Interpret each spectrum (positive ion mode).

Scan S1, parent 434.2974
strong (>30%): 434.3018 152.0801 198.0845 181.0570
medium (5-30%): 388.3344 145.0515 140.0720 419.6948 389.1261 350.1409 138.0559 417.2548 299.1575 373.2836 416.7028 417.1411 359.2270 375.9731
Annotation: Best ion formula, uncertain: C22H41N3NaO4+. Another ion of the same compound would help confirm this. Retention 6.0 min.

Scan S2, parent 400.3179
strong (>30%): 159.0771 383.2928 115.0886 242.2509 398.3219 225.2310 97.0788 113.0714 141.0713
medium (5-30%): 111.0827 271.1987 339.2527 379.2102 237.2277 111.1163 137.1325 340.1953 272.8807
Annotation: Mass differences fit NH3 to 383.2928. By mass alone: 137.1325 C10H17+, 113.0714 C5H9N2O+, 111.1163 C8H15+. Formula: undetermined. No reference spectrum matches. Retention 6.0 min.

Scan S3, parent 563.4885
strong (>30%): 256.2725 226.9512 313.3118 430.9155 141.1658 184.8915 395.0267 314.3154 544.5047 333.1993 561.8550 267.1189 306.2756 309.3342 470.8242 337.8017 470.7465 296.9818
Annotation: Best ion formula, uncertain: C32H67O7+. Another ion of the same compound would help confirm this. Some main peaks are unassigned, so the spectrum may be mixed. Retention 9.4 min.

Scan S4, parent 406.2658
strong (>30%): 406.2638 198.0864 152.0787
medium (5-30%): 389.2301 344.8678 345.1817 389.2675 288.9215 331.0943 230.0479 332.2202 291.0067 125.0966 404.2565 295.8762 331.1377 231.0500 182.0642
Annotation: The ion is C20H37N3NaO4+. Another ion of the same compound would help confirm this. Retention 5.4 min.

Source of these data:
Organism or sample type: Homo sapiens
Mass spectrometer: maXis
Run details: treatment: personal products resumed; material: skin swab, Armpit; time: week 9; method: C18 positive ESI, maXis Q-TOF; clinical group: healthy
Study: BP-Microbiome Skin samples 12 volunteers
